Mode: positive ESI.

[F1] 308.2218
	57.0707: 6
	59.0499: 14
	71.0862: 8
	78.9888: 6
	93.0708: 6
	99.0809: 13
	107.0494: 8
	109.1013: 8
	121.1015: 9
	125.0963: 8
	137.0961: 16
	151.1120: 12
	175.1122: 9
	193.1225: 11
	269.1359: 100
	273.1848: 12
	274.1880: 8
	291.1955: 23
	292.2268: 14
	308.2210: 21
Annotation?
Losses from the precursor: NH3 to 291.1955, H2O + NH3 to 273.1848. Best ion formula, uncertain: C18H30NO3+. Eluted at 4.5 min.

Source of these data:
Organism: Homo sapiens
Mass spectrometer: Q Exactive
Study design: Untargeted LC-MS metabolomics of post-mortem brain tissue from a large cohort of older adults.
Material: brain tissue
Dataset: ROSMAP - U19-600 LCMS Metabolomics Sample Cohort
